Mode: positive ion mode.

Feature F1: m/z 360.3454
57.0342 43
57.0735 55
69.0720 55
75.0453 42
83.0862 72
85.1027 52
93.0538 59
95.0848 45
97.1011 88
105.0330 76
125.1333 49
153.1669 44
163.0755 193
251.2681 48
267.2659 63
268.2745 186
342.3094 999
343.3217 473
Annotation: Best ion formula, uncertain: C21H46NO3+. tR 217 s.

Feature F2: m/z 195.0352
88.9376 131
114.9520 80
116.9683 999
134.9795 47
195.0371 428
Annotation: Reads as inorganic or metal-containing ion. Estimated probability 0.80. tR 237 s.

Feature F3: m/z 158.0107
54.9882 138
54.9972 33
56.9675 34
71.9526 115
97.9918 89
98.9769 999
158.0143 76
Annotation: Reads as inorganic or metal-containing ion. Estimated probability 0.80. tR 250 s.

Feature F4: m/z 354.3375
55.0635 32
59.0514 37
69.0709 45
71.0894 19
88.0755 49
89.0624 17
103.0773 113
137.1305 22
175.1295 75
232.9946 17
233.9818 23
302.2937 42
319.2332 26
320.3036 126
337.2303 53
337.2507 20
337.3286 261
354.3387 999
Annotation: By mass alone: 88.0755 C4H10NO+, 69.0709 C5H9+. Formula: undetermined. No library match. tR 250 s.

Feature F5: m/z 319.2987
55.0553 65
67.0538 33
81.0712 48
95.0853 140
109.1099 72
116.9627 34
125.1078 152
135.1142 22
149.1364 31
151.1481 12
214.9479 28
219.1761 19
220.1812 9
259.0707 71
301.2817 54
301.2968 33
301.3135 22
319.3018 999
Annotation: Best ion formula, uncertain: C22H39O+. This scan alone may not settle the call. tR 237 s.

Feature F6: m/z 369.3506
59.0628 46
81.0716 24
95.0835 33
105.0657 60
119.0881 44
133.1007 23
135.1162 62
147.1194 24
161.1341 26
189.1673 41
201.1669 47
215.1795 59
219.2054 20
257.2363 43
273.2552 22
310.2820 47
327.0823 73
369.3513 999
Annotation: Best ion formula, uncertain: C27H45+. tR 250 s.

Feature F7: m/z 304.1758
69.0356 71
113.0598 999 C6H9O2+
287.1505 124 C14H23O6+ loss of NH3
304.1753 201 precursor
Annotation: [M+NH4]+ of C14H22O6; a weak lead is C=C(C)C(=O)OCCOCCOCCOC(=O)C(=C)C or something close to it. Estimated probability 0.52. tR 255 s.
Candidates for C14H22O6 [M+NH4]+, with the chance of each: C=C(C)C(=O)OCCOCCOCCOC(=O)C(=C)C (47%); something else (53%)

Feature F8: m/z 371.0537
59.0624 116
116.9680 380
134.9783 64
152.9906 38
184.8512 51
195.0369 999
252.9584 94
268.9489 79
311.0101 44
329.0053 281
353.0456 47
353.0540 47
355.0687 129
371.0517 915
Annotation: Reads as metal adduct ion. Estimated probability 0.78. tR 238 s.

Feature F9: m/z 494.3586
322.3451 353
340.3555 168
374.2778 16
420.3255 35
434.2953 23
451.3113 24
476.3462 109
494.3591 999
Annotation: Best ion formula, uncertain: C25H53NO6P+. This scan alone may not settle the call. tR 238 s.

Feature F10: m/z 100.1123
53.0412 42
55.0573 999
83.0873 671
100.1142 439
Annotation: Ion formula C6H14N+; adduct and structure open. tR 219 s.

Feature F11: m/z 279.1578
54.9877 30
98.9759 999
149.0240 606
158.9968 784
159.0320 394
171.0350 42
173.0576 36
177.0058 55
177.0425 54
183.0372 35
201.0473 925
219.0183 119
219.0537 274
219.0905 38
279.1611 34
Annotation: Likely calcium adduct ion: CaC10H27N2O4+. Estimated probability 0.73. tR 253 s.

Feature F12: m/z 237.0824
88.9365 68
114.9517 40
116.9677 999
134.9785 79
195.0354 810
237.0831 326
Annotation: Likely calcium adduct ion: CaC8H21O3S+. Estimated probability 0.93. tR 217 s.

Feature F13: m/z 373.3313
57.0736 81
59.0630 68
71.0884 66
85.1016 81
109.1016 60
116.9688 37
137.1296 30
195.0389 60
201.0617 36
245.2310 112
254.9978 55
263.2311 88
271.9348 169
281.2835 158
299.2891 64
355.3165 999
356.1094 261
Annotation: By mass alone: 109.1016 C8H13+, 85.1016 C6H13+. Formula: undetermined. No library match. tR 256 s.

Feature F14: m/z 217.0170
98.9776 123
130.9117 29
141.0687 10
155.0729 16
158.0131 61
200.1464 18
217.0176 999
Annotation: Likely iron adduct ion: FeC10H11NO+. Estimated probability 0.55. tR 253 s.

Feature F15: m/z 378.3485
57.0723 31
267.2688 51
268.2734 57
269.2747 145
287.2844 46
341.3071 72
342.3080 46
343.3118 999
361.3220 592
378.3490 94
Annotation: Mass differences fit NH3 to 361.3220, H2O + NH3 to 343.3118. Tentative formulas, best first: C23H44N3O+ (53% of fragment height). If right, neutral C23H43N3O, [M+H]+. If C23H44N3O+: main product ions: 361.3220 C23H41N2O+, 343.3118 C23H39N2+, 267.2688 C18H35O+. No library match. tR 227 s.

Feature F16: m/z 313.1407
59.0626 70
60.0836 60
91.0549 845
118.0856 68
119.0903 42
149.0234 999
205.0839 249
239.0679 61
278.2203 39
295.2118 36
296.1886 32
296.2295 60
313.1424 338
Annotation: By mass alone: 118.0856 C5H12NO2+, 91.0549 C7H7+. Often a marker: 91.0549 (benzyl or tropylium); isomers are possible. Formula: undetermined. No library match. tR 243 s.

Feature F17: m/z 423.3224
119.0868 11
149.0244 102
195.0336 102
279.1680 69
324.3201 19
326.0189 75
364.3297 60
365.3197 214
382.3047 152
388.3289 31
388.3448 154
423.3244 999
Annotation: Ion formula C27H44NaO2+; adduct and structure open. Another ion of the same compound would help confirm this. tR 217 s.

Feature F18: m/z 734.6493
267.2684 119 C18H35O+
341.3055 629 C21H41O3+
359.3158 999 C21H43O4+
376.3423 487 C21H46NO4+
Annotation: Tentatively the lipid MG 18:0 (C21H42O4, [2M+NH4]+). Another ion of the same compound would help confirm this. Estimated probability 0.68. tR 221 s.

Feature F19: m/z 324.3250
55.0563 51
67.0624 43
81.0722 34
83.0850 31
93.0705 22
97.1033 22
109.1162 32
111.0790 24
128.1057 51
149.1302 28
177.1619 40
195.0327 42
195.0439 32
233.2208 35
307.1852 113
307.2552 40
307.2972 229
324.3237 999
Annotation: By mass alone: 93.0705 C7H9+, 83.0850 C6H11+. Formula: undetermined. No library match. tR 250 s.

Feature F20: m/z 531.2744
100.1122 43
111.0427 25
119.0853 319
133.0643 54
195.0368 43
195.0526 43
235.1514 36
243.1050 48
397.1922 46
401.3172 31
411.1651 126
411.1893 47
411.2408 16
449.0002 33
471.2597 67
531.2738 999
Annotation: By mass alone: 119.0853 C9H11+, 100.1122 C6H14N+. Formula: undetermined. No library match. tR 218 s.

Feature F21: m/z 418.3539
117.0554 67 C5H9O3+
267.2677 31
341.3040 323 C21H41O3+ loss of C2H7NO2
365.3233 43
383.3162 999 C23H43O4+ loss of H2O + NH3
401.3379 520
Annotation: Likely formula C23H44O5 ([M+NH4]+, ion C23H48NO5+). Class: Glycerolipids. Estimated probability 0.94. tR 256 s.

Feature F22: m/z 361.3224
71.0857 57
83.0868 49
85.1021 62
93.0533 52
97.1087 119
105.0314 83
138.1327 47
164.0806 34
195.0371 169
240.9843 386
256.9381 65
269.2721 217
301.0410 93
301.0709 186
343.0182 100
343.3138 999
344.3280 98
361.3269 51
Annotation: Best ion formula, uncertain: C21H43O4+. The selected precursor is its M+2 isotope peak. tR 220 s.

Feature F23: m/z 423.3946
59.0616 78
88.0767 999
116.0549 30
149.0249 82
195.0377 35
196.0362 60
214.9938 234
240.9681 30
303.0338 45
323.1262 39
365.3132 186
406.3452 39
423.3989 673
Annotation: By mass alone: 88.0767 C4H10NO+. Tentative formulas, best first: C26H51N2O2+ (26% of fragment height). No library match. tR 240 s.

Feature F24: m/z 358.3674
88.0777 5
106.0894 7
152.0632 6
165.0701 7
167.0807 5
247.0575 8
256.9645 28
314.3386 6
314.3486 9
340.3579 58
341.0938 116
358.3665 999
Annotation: Best ion formula, uncertain: C22H48NO2+. This spectrum alone may not be enough to confirm it. tR 238 s.

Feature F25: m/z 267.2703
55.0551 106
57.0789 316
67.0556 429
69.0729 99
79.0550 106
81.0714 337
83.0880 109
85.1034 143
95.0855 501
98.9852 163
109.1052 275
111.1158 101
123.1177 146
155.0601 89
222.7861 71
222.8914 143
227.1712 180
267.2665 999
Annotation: By mass alone: 123.1177 C9H15+, 55.0551 C4H7+. Formula: undetermined. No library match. tR 222 s.

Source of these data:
Species: Mus musculus
Study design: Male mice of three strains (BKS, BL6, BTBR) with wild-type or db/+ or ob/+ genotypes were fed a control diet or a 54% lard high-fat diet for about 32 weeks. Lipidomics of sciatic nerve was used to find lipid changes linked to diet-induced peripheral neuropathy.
Sample: strain: BKS (C57BLKS/J); material: sciatic nerve; method: QTOF positive mode; time: 36 weeks of age; genotype: db/+ heterozygote; treatment: high-fat diet (54% kcal lard)
Project: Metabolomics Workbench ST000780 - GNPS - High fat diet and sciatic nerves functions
